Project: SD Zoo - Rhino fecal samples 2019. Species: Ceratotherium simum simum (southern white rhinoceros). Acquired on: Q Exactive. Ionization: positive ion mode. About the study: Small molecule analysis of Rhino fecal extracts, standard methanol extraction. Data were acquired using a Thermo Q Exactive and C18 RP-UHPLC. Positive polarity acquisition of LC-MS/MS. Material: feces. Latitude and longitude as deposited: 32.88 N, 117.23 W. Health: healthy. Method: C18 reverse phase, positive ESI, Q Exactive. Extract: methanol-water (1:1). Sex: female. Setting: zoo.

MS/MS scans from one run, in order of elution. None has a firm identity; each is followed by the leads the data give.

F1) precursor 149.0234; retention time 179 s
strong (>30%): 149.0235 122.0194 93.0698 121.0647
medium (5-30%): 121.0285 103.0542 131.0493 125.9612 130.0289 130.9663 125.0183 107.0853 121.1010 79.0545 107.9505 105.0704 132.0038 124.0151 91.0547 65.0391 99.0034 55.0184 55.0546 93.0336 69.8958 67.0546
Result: The ion is C8H5O3+.

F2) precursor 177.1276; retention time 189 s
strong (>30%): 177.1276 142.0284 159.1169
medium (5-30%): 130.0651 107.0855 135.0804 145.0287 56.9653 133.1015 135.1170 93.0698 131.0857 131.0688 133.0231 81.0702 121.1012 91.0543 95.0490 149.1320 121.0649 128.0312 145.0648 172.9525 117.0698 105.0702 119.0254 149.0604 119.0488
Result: The ion is C12H17O+. Estimated probability 0.99.

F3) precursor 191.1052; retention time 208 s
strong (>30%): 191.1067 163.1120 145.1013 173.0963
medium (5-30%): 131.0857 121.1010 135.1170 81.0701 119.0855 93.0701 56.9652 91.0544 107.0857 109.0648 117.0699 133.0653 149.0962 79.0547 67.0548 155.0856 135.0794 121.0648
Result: Small ions: 163.1120 C11H15O+, 145.1013 C11H13+, 135.1170 C10H15+, 131.0857 C10H11+, 121.1010 C9H13+, 119.0855 C9H11+, 93.0701 C7H9+, 81.0701 C6H9+.

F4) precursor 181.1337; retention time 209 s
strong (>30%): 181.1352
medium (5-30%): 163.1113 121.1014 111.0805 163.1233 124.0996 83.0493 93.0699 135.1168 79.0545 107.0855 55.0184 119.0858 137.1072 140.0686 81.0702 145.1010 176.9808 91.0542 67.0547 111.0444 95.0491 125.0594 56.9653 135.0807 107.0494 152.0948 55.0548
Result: Precursor loses H2O to 163.1233. Small ions: 163.1233 C10H15N2+, 135.1168 C10H15+, 121.1014 C9H13+, 111.0805 C7H11O+, 107.0855 C8H11+, 93.0699 C7H9+, 83.0493 C5H7O+, 79.0545 C6H7+.

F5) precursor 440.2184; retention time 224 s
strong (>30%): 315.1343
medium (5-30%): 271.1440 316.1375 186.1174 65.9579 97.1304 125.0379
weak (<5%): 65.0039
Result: Tentative composition C24H30N3O5+. This scan alone may not settle the call. Estimated probability 0.80.

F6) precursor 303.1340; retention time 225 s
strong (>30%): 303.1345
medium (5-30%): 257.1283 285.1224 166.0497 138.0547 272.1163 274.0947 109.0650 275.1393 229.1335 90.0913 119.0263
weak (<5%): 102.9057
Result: Likely formula C16H18N2O4 ([M+H]+, ion C16H19N2O4+). Estimated probability 0.83.

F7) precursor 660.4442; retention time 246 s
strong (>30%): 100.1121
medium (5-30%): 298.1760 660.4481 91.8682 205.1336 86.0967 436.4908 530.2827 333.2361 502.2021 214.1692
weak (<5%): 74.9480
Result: Small ions: 100.1121 C6H14N+, 86.0967 C5H12N+.

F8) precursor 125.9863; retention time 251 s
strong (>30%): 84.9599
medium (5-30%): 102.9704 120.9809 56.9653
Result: Probably not a sample metabolite as such: calcium adduct ion, CaC3H4NO2+. Estimated probability 0.65.
